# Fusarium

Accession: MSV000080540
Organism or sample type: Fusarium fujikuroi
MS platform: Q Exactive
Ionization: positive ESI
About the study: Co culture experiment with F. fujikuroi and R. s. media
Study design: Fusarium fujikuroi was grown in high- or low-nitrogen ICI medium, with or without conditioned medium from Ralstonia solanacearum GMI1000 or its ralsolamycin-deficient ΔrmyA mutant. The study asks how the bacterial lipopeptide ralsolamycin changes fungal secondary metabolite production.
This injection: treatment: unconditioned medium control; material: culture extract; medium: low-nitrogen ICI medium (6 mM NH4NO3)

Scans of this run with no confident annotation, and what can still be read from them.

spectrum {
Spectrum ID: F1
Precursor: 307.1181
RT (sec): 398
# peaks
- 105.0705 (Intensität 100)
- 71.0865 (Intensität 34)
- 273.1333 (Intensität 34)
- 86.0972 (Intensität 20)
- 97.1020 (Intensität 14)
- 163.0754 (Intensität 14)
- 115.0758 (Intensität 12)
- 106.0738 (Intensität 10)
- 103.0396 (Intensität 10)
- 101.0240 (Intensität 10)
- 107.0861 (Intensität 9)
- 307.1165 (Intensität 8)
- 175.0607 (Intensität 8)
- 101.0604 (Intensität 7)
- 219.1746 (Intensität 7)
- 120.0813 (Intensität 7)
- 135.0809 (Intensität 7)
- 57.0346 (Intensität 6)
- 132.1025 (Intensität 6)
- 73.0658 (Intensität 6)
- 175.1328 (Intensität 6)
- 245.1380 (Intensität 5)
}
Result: Small ions: 135.0809 C9H11O+, 132.1025 C6H14NO2+, 120.0813 C8H10N+, 115.0758 C6H11O2+, 107.0861 C8H11+, 105.0705 C8H9+, 103.0396 C4H7O3+, 101.0604 C5H9O2+, 101.0240 C4H5O3+, 97.1020 C7H13+, 86.0972 C5H12N+, 73.0658 C4H9O+, 71.0865 C5H11+. Often a marker: 86.0972 (leucine or isoleucine immonium); isomers are possible.

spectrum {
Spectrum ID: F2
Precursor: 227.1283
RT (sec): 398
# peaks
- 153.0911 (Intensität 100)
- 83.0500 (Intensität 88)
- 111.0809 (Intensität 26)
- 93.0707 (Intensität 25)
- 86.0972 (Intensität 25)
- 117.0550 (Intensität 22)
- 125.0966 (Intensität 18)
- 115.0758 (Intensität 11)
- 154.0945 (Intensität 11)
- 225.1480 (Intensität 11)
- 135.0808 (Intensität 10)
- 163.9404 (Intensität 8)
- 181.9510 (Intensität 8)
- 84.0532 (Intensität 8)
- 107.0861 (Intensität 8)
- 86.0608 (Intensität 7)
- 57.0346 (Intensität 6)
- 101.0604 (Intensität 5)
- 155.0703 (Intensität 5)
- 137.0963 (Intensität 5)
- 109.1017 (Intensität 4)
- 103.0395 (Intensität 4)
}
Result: Small ions: 135.0808 C9H11O+, 125.0966 C8H13O+, 117.0550 C5H9O3+, 115.0758 C6H11O2+, 111.0809 C7H11O+, 107.0861 C8H11+, 101.0604 C5H9O2+, 93.0707 C7H9+, 86.0972 C5H12N+, 83.0500 C5H7O+. Often a marker: 86.0972 (leucine or isoleucine immonium); isomers are possible.

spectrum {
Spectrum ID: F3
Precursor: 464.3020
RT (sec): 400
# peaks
- 335.2372 (Intensität 100) "C24H31O+"
- 317.2267 (Intensität 36) "C24H29+"
- 353.2476 (Intensität 33) "C24H33O2+"
- 227.1431 (Intensität 30) "C16H19O+"
- 336.2405 (Intensität 27)
- 410.2689 (Intensität 22) "C26H36NO3+ (loss of 3 H2O)"
- 337.2517 (Intensität 20)
- 105.0705 (Intensität 19) "C8H9+"
- 428.2792 (Intensität 18) "C26H38NO4+ (loss of 2 H2O)"
- 253.1587 (Intensität 18) "C18H21O+"
- 76.0403 (Intensität 16) "C2H6NO2+"
- 151.0394 (Intensität 15) "C8H7O3+"
- 209.1337 (Intensität 13) "C16H17+"
- 209.1176 (Intensität 10) "C12H17O3+"
- 354.2495 (Intensität 10)
- 179.0343 (Intensität 10) "C9H7O4+"
- 318.2304 (Intensität 10)
- 135.0446 (Intensität 10) "C8H7O2+"
- 235.1481 (Intensität 9) "C18H19+"
- 412.2844 (Intensität 7)
- 319.2419 (Intensität 7) "C24H31+"
- 158.0816 (Intensität 7) "C7H12NO3+"
}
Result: [M+H]+ of C26H41NO6; best candidate, uncertain: 7-oxo-glycodeoxycholate, CC(CCC(=O)NCC(=O)O)C1CCC2C3C(=O)CC4CC(O)CCC4(C)C3CC(O)C12C.
Possible structures for C26H41NO6 [M+H]+ (probability): 7-oxo-glycodeoxycholate, CC(CCC(=O)NCC(=O)O)C1CCC2C3C(=O)CC4CC(O)CCC4(C)C3CC(O)C12C (53%) | not listed (47%)

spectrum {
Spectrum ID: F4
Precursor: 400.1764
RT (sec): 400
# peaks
- 354.1702 (Intensität 100) "C21H24NO4+ (loss of CH2O2)"
- 348.2535 (Intensität 97)
- 336.1599 (Intensität 84) "C21H22NO3+ (loss of CH2O2 + H2O)"
- 312.1236 (Intensität 80) "C18H18NO4+ (loss of C4H8O2)"
- 211.1123 (Intensität 77) "C15H15O+"
- 90.0558 (Intensität 76) "C3H8NO2+"
- 255.1014 (Intensität 68) "C16H15O3+"
- 322.1439 (Intensität 68) "C20H20NO3+ (loss of C2H6O3)"
- 121.0654 (Intensität 62) "C8H9O+"
- 340.1544 (Intensität 60) "C20H22NO4+ (loss of C2H4O2)"
- 115.0759 (Intensität 57) "C6H11O2+"
- 101.0605 (Intensität 55) "C5H9O2+"
- 366.2644 (Intensität 50)
- 229.1220 (Intensität 47) "C15H17O2+"
- 105.0704 (Intensität 46) "C8H9+"
- 251.1072 (Intensität 44) "C17H15O2+"
- 350.1398 (Intensität 43) "C21H20NO4+ (loss of CH6O2)"
- 241.1225 (Intensität 43) "C16H17O2+"
- 213.1276 (Intensität 42) "C15H17O+"
- 227.1066 (Intensität 42) "C15H15O2+"
- 306.2426 (Intensität 41)
- 201.1286 (Intensität 39) "C14H17O+"
}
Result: Best ion formula, uncertain: C22H26NO6+. This scan alone may not settle the call.

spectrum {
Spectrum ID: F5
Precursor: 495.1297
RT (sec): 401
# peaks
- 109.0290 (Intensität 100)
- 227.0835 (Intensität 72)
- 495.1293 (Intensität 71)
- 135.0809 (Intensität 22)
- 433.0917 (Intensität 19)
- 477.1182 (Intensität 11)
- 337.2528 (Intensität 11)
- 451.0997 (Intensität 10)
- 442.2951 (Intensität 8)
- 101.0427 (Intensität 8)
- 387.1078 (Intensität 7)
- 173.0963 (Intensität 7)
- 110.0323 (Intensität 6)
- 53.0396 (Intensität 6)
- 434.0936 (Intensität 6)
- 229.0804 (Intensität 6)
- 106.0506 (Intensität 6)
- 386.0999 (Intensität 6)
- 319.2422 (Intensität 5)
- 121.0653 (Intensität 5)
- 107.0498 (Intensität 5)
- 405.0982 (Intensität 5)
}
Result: Small ions: 135.0809 C9H11O+, 121.0653 C8H9O+, 109.0290 C6H5O2+, 106.0506 C3H8NO3+.

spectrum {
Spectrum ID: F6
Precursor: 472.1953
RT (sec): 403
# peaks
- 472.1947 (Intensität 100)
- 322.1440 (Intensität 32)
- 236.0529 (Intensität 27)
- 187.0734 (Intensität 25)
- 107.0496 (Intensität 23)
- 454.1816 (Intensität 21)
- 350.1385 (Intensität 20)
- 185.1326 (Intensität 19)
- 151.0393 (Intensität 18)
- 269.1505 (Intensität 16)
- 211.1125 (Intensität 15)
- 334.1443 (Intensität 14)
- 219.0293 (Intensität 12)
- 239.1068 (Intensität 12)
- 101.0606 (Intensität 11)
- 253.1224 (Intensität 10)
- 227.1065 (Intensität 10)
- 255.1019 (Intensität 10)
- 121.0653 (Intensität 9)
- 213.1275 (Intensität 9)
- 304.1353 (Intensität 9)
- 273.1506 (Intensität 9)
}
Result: Formula candidates: C23H31NNaO8+ 0.11. Small ions: 121.0653 C8H9O+, 107.0496 C7H7O+, 101.0606 C5H9O2+.

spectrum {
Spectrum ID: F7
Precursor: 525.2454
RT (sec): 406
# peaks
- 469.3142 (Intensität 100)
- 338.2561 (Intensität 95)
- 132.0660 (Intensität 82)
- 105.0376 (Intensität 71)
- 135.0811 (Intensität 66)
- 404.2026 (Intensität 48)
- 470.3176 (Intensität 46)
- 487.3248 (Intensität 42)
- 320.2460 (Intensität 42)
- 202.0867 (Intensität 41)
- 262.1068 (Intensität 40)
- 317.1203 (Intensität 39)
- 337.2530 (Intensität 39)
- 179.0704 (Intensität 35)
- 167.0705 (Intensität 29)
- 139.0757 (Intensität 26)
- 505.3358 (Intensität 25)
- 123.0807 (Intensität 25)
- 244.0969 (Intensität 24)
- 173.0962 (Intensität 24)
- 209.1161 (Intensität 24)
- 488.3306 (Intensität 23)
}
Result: Small ions: 135.0811 C9H11O+, 132.0660 C5H10NO3+, 123.0807 C8H11O+.

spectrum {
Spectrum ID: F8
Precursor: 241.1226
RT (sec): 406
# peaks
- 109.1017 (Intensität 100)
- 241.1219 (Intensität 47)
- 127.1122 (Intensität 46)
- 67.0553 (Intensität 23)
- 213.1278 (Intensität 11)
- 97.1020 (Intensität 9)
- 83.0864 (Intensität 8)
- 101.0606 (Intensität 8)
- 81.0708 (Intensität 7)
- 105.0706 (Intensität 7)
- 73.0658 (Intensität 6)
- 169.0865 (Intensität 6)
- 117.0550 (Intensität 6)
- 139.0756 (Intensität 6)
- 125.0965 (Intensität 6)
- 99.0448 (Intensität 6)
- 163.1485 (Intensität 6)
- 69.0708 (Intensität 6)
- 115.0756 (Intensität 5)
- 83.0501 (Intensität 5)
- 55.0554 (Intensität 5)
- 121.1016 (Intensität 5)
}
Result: Formula candidates: C16H17O2+ 0.84. If C16H17O2+: assigned ions: 213.1278 C15H17O+, 139.0756 C8H11O2+, 125.0965 C8H13O+, 121.1016 C9H13+, 115.0756 C6H11O2+, 109.1017 C8H13+, 105.0706 C8H9+, 101.0606 C5H9O2+, 99.0448 C5H7O2+, 83.0864 C6H11+, 83.0501 C5H7O+, 81.0708 C6H9+, 73.0658 C4H9O+, 69.0708 C5H9+, 67.0553 C5H7+, 55.0554 C4H7+. Precursor loses CO to 213.1278.

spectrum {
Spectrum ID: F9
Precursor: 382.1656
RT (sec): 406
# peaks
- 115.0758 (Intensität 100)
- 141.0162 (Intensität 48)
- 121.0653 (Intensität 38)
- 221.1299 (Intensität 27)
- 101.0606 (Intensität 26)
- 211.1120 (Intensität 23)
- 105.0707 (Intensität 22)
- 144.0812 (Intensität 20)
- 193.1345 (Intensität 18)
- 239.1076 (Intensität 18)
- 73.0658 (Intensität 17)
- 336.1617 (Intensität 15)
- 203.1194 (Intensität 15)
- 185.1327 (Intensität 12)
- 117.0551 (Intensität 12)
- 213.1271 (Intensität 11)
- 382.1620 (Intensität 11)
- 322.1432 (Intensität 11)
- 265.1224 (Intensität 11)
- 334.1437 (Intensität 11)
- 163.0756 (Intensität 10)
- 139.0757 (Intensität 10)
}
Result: Precursor loses CH2O2 to 336.1617. Small ions: 144.0812 C10H10N+, 121.0653 C8H9O+, 117.0551 C5H9O3+, 115.0758 C6H11O2+, 105.0707 C8H9+, 101.0606 C5H9O2+, 73.0658 C4H9O+.

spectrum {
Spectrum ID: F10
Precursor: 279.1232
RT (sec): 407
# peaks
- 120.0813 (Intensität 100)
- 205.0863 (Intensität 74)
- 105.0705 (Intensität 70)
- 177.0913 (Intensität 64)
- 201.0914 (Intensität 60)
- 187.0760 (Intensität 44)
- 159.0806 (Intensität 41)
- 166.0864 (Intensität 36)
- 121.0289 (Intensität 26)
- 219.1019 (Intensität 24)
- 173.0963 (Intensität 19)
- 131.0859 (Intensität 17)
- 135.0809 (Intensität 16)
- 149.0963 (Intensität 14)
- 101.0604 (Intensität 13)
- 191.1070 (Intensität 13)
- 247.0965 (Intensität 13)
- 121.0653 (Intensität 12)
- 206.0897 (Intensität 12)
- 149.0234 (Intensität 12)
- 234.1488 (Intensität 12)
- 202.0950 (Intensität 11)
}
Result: Precursor loses C2H4O2 to 219.1019. Small ions: 135.0809 C9H11O+, 131.0859 C10H11+, 121.0653 C8H9O+, 120.0813 C8H10N+, 105.0705 C8H9+, 101.0604 C5H9O2+. Often a marker: 120.0813 (phenylalanine immonium); isomers are possible.

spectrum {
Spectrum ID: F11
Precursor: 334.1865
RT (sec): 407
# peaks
- 129.0552 (Intensität 100) "C6H9O3+"
- 101.0605 (Intensität 87) "C5H9O2+"
- 171.1018 (Intensität 87) "C9H15O3+"
- 181.0863 (Intensität 39) "C10H13O3+"
- 199.0968 (Intensität 36) "C10H15O4+"
- 139.0758 (Intensität 32) "C8H11O2+"
- 111.0446 (Intensität 30) "C6H7O2+"
- 107.0498 (Intensität 28) "C7H7O+"
- 73.0658 (Intensität 27) "C4H9O+"
- 121.0653 (Intensität 24) "C8H9O+"
- 115.0757 (Intensität 20) "C6H11O2+"
- 71.0502 (Intensität 14) "C4H7O+"
- 105.0706 (Intensität 13) "C8H9+"
- 132.0661 (Intensität 13) "C5H10NO3+"
- 155.1068 (Intensität 13) "C9H15O2+"
- 231.1380 (Intensität 12)
- 127.1123 (Intensität 11) "C8H15O+"
- 83.0864 (Intensität 10) "C6H11+"
- 99.0448 (Intensität 10) "C5H7O2+"
- 172.1055 (Intensität 9)
- 69.0709 (Intensität 8) "C5H9+"
- 83.0501 (Intensität 7) "C5H7O+"
}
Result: Best ion formula, uncertain: C15H28NO7+. This spectrum alone may not be enough to confirm it.

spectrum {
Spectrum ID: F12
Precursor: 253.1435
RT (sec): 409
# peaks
- 105.0705 (Intensität 100) "C8H9+"
- 179.0342 (Intensität 58)
- 113.0602 (Intensität 42) "C6H9O2+"
- 151.0392 (Intensität 38) "C8H7O3+"
- 253.1411 (Intensität 35)
- 85.0656 (Intensität 30) "C5H9O+"
- 182.1180 (Intensität 26)
- 106.0739 (Intensität 10)
- 163.0756 (Intensität 7) "C10H11O2+ (loss of C4H10O2)"
- 181.0861 (Intensität 7) "C10H13O3+ (loss of C4H8O)"
- 107.0862 (Intensität 7) "C8H11+"
- 135.0808 (Intensität 6) "C9H11O+"
- 180.0375 (Intensität 6)
- 211.1445 (Intensität 5)
- 131.0710 (Intensität 5) "C6H11O3+"
- 121.0288 (Intensität 4) "C7H5O2+"
- 84.0815 (Intensität 4)
- 152.0425 (Intensität 4)
- 135.1172 (Intensität 3)
- 114.0633 (Intensität 3)
- 86.0972 (Intensität 3)
- 73.0658 (Intensität 3)
}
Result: Best ion formula, uncertain: C14H21O4+.
Possible structures for C14H20O4 [M+H]+ (probability): CCC(C)C(=O)OC1C2CCC3C(C2)C(=O)OC31 (15%) | CC(C)CC(=O)OC1C2CCC3C(C2)C(=O)OC31 (6%) | CC(C)(C)C(=O)OC1(C)C2CC3C(=O)OC1C3C2 (6%) | not listed (73%)

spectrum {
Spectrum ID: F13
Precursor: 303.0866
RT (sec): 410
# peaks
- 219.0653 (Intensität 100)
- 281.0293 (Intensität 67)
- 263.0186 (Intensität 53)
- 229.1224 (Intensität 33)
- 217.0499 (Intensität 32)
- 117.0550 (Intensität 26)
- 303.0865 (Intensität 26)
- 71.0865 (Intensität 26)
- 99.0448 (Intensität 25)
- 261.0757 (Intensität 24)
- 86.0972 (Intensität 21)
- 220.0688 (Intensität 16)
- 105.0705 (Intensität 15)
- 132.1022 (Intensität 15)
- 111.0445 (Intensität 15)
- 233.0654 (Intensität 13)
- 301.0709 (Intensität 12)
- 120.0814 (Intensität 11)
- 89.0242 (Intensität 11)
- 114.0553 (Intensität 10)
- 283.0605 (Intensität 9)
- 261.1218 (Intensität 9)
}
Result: Small ions: 120.0814 C8H10N+, 117.0550 C5H9O3+, 114.0553 C5H8NO2+, 111.0445 C6H7O2+, 105.0705 C8H9+, 99.0448 C5H7O2+, 89.0242 C3H5O3+, 86.0972 C5H12N+, 71.0865 C5H11+. Often a marker: 86.0972 (leucine or isoleucine immonium); isomers are possible.

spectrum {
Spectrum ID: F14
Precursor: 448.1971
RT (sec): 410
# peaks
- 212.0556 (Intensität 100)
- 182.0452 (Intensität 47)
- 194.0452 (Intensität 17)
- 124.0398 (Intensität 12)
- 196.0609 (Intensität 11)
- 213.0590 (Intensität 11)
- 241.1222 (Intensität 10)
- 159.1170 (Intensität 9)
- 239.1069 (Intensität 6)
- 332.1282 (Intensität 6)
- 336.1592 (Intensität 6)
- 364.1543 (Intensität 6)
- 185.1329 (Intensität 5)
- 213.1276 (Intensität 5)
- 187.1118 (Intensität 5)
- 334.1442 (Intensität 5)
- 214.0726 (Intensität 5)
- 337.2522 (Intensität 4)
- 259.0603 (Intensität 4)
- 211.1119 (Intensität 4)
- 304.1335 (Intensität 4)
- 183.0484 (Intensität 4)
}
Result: Formula candidates: C23H30NO8+ 0.73. If C23H30NO8+: assigned ions: 364.1543 C22H22NO4+, 336.1592 C21H22NO3+, 334.1442 C21H20NO3+, 332.1282 C21H18NO3+, 304.1335 C20H18NO2+, 259.0603 C14H11O5+, 241.1222 C16H17O2+, 239.1069 C16H15O2+, 214.0726 C9H12NO5+, 213.1276 C15H17O+, 212.0556 C9H10NO5+, 211.1119 C15H15O+, 196.0609 C9H10NO4+, 194.0452 C9H8NO4+, 187.1118 C13H15O+, 185.1329 C14H17+, 182.0452 C8H8NO4+, 159.1170 C12H15+.

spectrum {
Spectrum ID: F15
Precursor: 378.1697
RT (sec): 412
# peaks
- 328.1333 (Intensität 100) "C22H18NO2+ (loss of CH6O2)"
- 300.1384 (Intensität 92) "C21H18NO+ (loss of C2H6O3)"
- 165.0911 (Intensität 47) "C10H13O2+"
- 318.1493 (Intensität 40) "C21H20NO2+ (loss of C2H4O2)"
- 301.1433 (Intensität 29)
- 329.1365 (Intensität 27)
- 199.0967 (Intensität 20) "C10H15O4+"
- 117.0550 (Intensität 17) "C5H9O3+"
- 143.0706 (Intensität 16) "C7H11O3+"
- 313.1095 (Intensität 14) "C21H15NO2+•"
- 167.0705 (Intensität 14) "C9H11O3+"
- 73.0658 (Intensität 14) "C4H9O+"
- 247.1122 (Intensität 13) "C18H15O+"
- 285.1136 (Intensität 13) "C17H17O4+ (loss of C6H7N)"
- 101.0604 (Intensität 11) "C5H9O2+"
- 121.0653 (Intensität 11) "C8H9O+"
- 115.0758 (Intensität 10) "C6H11O2+"
- 346.1436 (Intensität 9) "C22H20NO3+ (loss of CH4O)"
- 319.1534 (Intensität 9)
- 105.0706 (Intensität 8) "C8H9+"
- 378.1711 (Intensität 8) "C23H24NO4+ (precursor)"
- 215.0928 (Intensität 8)
}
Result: Best ion formula, uncertain: C23H24NO4+.
